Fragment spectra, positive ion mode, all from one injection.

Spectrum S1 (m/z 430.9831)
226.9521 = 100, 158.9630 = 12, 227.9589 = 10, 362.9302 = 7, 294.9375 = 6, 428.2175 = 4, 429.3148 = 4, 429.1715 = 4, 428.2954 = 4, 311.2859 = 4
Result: Reads as inorganic or metal-containing ion. (p = 0.80). tR 724 s.

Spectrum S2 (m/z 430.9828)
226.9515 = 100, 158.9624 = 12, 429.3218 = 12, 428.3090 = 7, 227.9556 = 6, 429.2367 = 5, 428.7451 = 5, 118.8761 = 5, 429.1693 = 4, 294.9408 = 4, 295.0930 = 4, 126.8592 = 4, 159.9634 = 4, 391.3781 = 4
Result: Reads as inorganic or metal-containing ion. (p = 0.80). tR 725 s.

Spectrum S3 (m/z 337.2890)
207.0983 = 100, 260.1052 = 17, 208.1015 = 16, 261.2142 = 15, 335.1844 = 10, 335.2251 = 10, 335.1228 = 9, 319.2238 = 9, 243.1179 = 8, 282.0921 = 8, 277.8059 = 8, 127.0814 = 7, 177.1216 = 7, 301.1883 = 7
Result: Ion formula probably C23H38Na+. This ion alone may not settle the call. Some main peaks are unassigned, so the spectrum may be mixed. tR 397 s.

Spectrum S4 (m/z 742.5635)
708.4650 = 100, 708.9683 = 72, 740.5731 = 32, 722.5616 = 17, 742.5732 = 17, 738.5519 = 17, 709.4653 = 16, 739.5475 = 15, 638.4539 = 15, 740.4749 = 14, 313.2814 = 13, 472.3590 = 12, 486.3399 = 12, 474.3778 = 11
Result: Ion formula probably C38H80NO12+. This scan alone may not settle the call. Some main peaks are unassigned, so the spectrum may be mixed. tR 569 s.

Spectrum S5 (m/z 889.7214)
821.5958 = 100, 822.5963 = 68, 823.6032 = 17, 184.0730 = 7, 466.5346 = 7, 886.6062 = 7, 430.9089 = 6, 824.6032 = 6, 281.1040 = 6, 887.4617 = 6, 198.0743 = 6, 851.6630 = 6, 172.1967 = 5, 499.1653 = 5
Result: Ion formula probably C58H97O6+. This ion alone may not settle the call. Some main peaks are unassigned, so the spectrum may be mixed. tR 609 s.

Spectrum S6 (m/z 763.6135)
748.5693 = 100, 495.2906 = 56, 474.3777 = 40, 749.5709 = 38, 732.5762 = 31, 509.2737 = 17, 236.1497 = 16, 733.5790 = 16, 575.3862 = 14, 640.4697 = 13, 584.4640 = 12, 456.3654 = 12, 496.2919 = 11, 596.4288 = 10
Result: Ion formula probably C44H84NaO8+. This scan alone may not settle the call. tR 603 s.

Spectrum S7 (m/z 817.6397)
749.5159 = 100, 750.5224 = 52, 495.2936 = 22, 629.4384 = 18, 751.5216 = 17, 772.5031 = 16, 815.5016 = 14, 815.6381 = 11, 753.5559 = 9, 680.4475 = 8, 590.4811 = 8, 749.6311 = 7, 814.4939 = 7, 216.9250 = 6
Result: Ion formula probably C45H90N2O8P+. This ion alone may not settle the call. Some main peaks are unassigned, so the spectrum may be mixed. tR 713 s.

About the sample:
Organism: Cyanobacteria
Mass spectrometer: maXis
Preparation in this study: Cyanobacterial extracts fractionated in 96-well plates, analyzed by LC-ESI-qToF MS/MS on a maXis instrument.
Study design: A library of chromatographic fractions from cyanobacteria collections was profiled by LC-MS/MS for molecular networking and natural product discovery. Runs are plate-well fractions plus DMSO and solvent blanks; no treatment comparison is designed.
Method: LC-ESI-qToF MS/MS, maXis
Study: Cyanobacteria
